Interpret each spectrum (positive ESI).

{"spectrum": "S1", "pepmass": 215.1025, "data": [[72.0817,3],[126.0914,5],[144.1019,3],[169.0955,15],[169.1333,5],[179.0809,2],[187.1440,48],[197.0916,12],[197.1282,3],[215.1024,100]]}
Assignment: C9H15N2O4+; most likely C9H14N2O4 as [M+H]+. No structure assigned. tR 160 s.

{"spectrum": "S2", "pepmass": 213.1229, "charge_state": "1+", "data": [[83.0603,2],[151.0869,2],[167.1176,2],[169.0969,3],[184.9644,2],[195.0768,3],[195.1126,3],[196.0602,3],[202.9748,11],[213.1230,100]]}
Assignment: The ion is C10H17N2O3+. A better scan would help confirm this. tR 161 s.

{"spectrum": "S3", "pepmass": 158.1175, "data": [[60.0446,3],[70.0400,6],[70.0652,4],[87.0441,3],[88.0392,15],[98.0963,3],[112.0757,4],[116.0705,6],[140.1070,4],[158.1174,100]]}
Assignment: C8H16NO2+; most likely C8H15NO2 as [M+H]+. No structure assigned. Likely class: Carboxylic acids and derivatives. tR 161 s.
Peaks:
m/z 60.0446 C2H6NO+ loss of C6H10O
m/z 70.0652 C4H8N+ loss of C4H8O2
m/z 87.0441 C4H7O2+ loss of C4H9N
m/z 88.0392 C3H6NO2+ loss of C5H10
m/z 98.0963 C6H12N+ loss of C2H4O2
m/z 112.0757 C6H10NO+ loss of C2H6O
m/z 116.0705 C5H10NO2+ loss of C3H6
m/z 140.1070 C8H14NO+ loss of H2O
m/z 158.1174 C8H16NO2+ (precursor)

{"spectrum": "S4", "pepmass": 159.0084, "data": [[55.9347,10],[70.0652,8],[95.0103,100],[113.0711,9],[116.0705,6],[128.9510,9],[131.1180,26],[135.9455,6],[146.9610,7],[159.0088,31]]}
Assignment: Tentatively 3-methylsulfinylpropanoic acid, C[S+]([O-])CCC(=O)O (C4H8O3S, [M+Na]+). Likely class: Sulfoxides. Another ion of the same compound would help confirm this. tR 162 s.
Peaks:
m/z 95.0103 C3H4NaO2+ loss of CH4OS
m/z 159.0088 C4H8NaO3S+ (precursor)

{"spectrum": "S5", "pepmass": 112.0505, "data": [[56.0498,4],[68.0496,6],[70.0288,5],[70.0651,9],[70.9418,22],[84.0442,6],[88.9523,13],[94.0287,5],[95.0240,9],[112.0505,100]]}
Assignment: C4H6N3O+; most likely C4H5N3O as [M+H]+. No structure assigned. tR 163 s.

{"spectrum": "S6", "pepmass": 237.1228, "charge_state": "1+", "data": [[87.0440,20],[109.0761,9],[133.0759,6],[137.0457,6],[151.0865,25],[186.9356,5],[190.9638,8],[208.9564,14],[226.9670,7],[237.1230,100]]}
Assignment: By mass alone: 151.0865 C8H11N2O+, 133.0759 C8H9N2+, 109.0761 C6H9N2+, 87.0440 C4H7O2+. No formula scored well. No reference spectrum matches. tR 163 s.

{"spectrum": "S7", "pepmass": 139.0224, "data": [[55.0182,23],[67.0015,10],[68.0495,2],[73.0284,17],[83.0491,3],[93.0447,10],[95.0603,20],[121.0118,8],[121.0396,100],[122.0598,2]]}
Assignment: By mass alone: 73.0284 C3H5O2+, 55.0182 C3H3O+. No formula scored well. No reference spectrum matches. tR 163 s.

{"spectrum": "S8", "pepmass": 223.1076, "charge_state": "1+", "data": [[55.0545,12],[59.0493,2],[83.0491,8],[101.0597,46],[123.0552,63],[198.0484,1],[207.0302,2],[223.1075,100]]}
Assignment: [M]+ of C11H15N2O3; a weak lead is 5-(3-carbamoylpyridin-1-ium-1-yl)pentanoic acid, NC(=O)c1ccc[n+](CCCCC(=O)O)c1 or something close to it. tR 164 s.
Peaks:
m/z 55.0545 C4H7+ loss of C7H8N2O3
m/z 83.0491 C5H7O+ loss of C6H8N2O2
m/z 101.0597 C5H9O2+ loss of C6H6N2O
m/z 123.0552 C6H7N2O+ loss of C5H8O2
m/z 223.1075 C11H15N2O3+ (precursor)
Possible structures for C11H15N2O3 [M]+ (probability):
5-(3-carbamoylpyridin-1-ium-1-yl)pentanoic acid, NC(=O)c1ccc[n+](CCCCC(=O)O)c1 48%
5-(4-carbamoylpyridin-1-ium-1-yl)pentanoic acid, NC(=O)c1cc[n+](CCCCC(=O)O)cc1 12%
none of these 40%

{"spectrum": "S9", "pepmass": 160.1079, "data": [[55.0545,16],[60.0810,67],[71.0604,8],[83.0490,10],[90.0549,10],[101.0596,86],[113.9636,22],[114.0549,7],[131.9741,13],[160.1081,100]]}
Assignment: C6H14N3O2+; most likely C6H13N3O2 as [M+H]+. No structure assigned. A better scan would help confirm this. tR 165 s.
Peaks:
m/z 55.0545 C4H7+ loss of C2H7N3O2
m/z 60.0810 C3H10N+ loss of C3H4N2O2
m/z 71.0604 C3H7N2+ loss of C3H7NO2
m/z 83.0490 C5H7O+ loss of CH7N3O
m/z 90.0549 C3H8NO2+ loss of C3H6N2
m/z 101.0596 C5H9O2+ loss of CH5N3
m/z 114.0549 C5H8NO2+ loss of CH6N2
m/z 160.1081 C6H14N3O2+ (precursor)

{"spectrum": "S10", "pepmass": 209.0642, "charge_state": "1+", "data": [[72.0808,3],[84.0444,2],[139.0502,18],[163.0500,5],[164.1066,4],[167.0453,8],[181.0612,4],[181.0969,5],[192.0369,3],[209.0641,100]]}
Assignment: The ion is C6H10N4NaO3+. Another ion of the same compound would help confirm this. tR 165 s.

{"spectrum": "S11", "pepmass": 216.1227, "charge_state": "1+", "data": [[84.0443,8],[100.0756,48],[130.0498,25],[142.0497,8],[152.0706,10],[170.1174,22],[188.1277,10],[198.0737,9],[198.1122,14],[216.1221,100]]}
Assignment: C10H18NO4+; most likely C10H17NO4 as [M+H]+. No structure assigned. tR 165 s.
Peaks:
m/z 84.0443 C4H6NO+ loss of C6H12O3
m/z 100.0756 C5H10NO+ loss of C5H8O3
m/z 130.0498 C5H8NO3+ loss of C5H10O
m/z 142.0497 C6H8NO3+ loss of C4H10O
m/z 152.0706 C8H10NO2+ loss of C2H8O2
m/z 170.1174 C9H16NO2+ loss of CH2O2
m/z 188.1277 C9H18NO3+ loss of CO
m/z 198.1122 C10H16NO3+ loss of H2O
m/z 216.1221 C10H18NO4+ (precursor)

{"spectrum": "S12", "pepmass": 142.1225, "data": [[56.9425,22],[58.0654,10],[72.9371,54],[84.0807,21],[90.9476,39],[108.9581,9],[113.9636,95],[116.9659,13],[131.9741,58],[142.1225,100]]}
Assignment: Likely inorganic or metal-containing ion. tR 166 s.

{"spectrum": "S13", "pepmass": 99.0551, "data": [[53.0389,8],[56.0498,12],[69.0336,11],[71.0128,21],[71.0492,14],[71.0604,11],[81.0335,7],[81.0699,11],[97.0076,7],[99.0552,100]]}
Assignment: The ion is C4H7N2O+. tR 167 s.

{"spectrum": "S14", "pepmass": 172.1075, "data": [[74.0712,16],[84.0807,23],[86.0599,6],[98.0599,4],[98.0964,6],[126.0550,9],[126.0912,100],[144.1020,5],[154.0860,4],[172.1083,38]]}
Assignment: C7H14N3O2+; most likely C7H13N3O2 as [M+H]+. No structure assigned. tR 167 s.

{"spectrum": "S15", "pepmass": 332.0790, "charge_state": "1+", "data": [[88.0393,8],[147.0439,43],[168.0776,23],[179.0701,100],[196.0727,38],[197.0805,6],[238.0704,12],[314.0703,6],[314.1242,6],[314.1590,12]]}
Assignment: By mass alone: 88.0393 C3H6NO2+. Tentative formulas, best first: C13H18NO7S+ 0.38. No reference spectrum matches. tR 168 s.

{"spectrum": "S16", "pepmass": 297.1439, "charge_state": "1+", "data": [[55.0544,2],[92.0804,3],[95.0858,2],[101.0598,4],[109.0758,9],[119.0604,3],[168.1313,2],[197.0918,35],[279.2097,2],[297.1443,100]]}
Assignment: Tentative formulas, best first: C14H21N2O5+ 0.82. If right, neutral C14H20N2O5, [M+H]+. Assuming C14H21N2O5+: main product ions: 197.0918 C9H13N2O3+, 119.0604 C7H7N2+, 109.0758 C6H9N2+, 101.0598 C5H9O2+, 95.0858 C7H11+, 55.0544 C4H7+. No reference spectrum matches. tR 168 s.

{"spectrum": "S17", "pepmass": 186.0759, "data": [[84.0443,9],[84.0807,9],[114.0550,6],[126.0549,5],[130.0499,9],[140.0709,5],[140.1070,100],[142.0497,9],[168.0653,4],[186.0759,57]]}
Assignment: The ion is C8H12NO4+. tR 169 s.

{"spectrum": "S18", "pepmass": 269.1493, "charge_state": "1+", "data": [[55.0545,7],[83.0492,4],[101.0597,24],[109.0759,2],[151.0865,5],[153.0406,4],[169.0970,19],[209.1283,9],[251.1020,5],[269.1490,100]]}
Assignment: Best ion formula, uncertain: C13H21N2O4+. This spectrum alone may not be enough to confirm it. tR 170 s.
Peaks:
m/z 55.0545 C4H7+
m/z 83.0492 C5H7O+ loss of C8H14N2O3
m/z 101.0597 C5H9O2+ loss of C8H12N2O2
m/z 109.0759 C6H9N2+ loss of C7H12O4
m/z 151.0865 C8H11N2O+ loss of C5H10O3
m/z 169.0970 C8H13N2O2+ loss of C5H8O2
m/z 209.1283 C11H17N2O2+ loss of C2H4O2
m/z 269.1490 C13H21N2O4+ (precursor)

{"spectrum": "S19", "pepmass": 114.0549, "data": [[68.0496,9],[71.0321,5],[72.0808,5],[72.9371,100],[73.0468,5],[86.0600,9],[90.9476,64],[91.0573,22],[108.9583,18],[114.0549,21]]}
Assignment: The ion is C5H8NO2+. A better scan would help confirm this. Some main peaks are unassigned, so the spectrum may be mixed. tR 170 s.

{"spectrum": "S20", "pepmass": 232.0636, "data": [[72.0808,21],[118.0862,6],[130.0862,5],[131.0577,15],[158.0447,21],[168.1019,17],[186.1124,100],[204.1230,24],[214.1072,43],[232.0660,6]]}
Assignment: By mass alone: 158.0447 C6H8NO4+, 118.0862 C5H12NO2+, 72.0808 C4H10N+. No formula scored well. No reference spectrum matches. tR 170 s.

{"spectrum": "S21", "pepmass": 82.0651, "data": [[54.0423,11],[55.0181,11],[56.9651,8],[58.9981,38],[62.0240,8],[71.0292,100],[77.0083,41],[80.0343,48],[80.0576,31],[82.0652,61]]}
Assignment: No formula scored well. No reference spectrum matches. tR 171 s.

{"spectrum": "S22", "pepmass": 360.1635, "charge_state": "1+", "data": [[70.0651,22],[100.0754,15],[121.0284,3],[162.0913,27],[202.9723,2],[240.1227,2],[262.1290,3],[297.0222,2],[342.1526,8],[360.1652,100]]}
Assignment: Best ion formula, uncertain: C16H26NO8+. tR 172 s.
Peaks:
m/z 70.0651 C4H8N+
m/z 100.0754 C5H10NO+
m/z 121.0284 C7H5O2+
m/z 162.0913 C10H12NO+ loss of C6H14O7
m/z 240.1227 C12H18NO4+ loss of C4H8O4
m/z 262.1290 C11H20NO6+ loss of C5H6O2
m/z 360.1652 C16H26NO8+ (precursor)

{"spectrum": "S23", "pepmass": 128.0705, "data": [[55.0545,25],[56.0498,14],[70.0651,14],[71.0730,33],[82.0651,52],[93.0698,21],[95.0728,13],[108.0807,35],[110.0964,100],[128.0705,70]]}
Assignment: The ion is C6H10NO2+. A better scan would help confirm this. tR 172 s.

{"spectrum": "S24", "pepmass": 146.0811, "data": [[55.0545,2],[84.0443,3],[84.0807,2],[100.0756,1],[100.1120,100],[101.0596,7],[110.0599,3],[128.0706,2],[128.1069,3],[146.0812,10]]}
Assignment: The ion is C6H12NO3+. A better scan would help confirm this. Some main peaks are unassigned, so the spectrum may be mixed. tR 172 s.

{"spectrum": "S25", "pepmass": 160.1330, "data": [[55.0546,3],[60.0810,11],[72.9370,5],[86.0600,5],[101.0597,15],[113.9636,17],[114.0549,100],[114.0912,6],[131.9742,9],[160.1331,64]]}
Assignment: The ion is C8H18NO2+. tR 173 s.

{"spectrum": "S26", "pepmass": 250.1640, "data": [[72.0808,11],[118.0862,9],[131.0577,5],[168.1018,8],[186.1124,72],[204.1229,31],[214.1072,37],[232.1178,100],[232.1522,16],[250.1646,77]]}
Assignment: Best ion formula, uncertain: C11H24NO5+. Another ion of the same compound would help confirm this. tR 174 s.

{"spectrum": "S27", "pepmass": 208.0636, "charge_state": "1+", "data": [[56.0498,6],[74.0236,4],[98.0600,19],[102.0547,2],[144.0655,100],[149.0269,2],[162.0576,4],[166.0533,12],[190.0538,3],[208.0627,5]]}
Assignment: Tentatively N-Acetylmethionine sulfoxide, CC(=O)NC(CCS(C)=O)C(=O)O (C7H13NO4S, [M+H]+). Likely class: Carboxylic acids and derivatives. tR 174 s.
Peaks:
m/z 56.0498 C3H6N+ loss of C4H8O4S
m/z 74.0236 C2H4NO2+ loss of C5H10O2S
m/z 98.0600 C5H8NO+ loss of C2H6O3S
m/z 144.0655 C6H10NO3+ loss of CH4OS
m/z 166.0533 C5H12NO3S+ loss of C2H2O
m/z 208.0627 C7H14NO4S+ (precursor)
Possible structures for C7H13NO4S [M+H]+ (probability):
N-Acetylmethionine sulfoxide, CC(=O)NC(CCS(C)=O)C(=O)O 65%
none of these 35%

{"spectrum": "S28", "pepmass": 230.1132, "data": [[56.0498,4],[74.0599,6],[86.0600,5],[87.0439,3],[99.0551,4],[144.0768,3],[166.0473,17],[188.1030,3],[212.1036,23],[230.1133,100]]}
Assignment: Best ion formula, uncertain: C9H16N3O4+. tR 174 s.
Peaks:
m/z 56.0498 C3H6N+ loss of C6H10N2O4
m/z 74.0599 C3H8NO+ loss of C6H8N2O3
m/z 86.0600 C4H8NO+ loss of C5H8N2O3
m/z 87.0439 C4H7O2+ loss of C5H9N3O2
m/z 99.0551 C4H7N2O+ loss of C5H9NO3
m/z 144.0768 C5H10N3O2+ loss of C4H6O2
m/z 188.1030 C7H14N3O3+ loss of C2H2O
m/z 212.1036 C9H14N3O3+ loss of H2O
m/z 230.1133 C9H16N3O4+ (precursor)

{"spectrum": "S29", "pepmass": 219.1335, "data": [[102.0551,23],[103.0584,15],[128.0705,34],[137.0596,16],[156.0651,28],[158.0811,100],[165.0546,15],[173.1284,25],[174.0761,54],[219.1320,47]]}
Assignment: C9H19N2O4+; most likely C9H18N2O4 as [M+H]+. No structure assigned. tR 174 s.
Peaks:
m/z 102.0551 C4H8NO2+ loss of C5H11NO2
m/z 128.0705 C6H10NO2+ loss of C3H9NO2
m/z 137.0596 C8H9O2+ loss of CH10N2O2
m/z 156.0651 C7H10NO3+ loss of C2H9NO
m/z 158.0811 C7H12NO3+ loss of C2H7NO
m/z 173.1284 C8H17N2O2+ loss of CH2O2
m/z 174.0761 C7H12NO4+ loss of C2H7N
m/z 219.1320 C9H19N2O4+ (precursor)

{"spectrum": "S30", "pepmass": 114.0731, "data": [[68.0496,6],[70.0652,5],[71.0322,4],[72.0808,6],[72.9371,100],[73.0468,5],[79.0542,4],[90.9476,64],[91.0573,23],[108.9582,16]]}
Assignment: No formula scored well. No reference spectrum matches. tR 175 s.

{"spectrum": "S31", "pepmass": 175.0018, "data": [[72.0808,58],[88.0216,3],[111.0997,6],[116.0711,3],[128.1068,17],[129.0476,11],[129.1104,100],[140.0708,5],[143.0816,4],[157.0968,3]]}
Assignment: No formula scored well. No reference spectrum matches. tR 175 s.

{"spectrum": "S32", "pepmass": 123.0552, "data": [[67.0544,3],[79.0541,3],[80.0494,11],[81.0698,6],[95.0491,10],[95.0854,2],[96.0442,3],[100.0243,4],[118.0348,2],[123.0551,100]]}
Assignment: C6H7N2O+; most likely C6H6N2O as [M+H]+. No structure assigned. tR 175 s.

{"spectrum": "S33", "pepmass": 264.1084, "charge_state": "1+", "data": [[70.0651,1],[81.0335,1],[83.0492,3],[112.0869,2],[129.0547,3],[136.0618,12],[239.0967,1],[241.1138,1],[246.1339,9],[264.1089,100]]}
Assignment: Best ion formula, uncertain: C10H18NO7+. A better scan would help confirm this. tR 176 s.

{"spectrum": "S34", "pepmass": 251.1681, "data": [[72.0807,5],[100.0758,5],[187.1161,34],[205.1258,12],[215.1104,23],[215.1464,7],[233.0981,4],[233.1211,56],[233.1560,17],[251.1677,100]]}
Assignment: Precursor loses 2 H2O to 215.1464, C2H6O to 205.1258. No formula scored well. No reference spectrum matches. tR 176 s.

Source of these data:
Organism or sample type: Homo sapiens
Sample: material: stool; method: LC-MS/MS positive, data-dependent MS2 setting IE1; extract: lyophilized; treatment: vegan diet
Dataset: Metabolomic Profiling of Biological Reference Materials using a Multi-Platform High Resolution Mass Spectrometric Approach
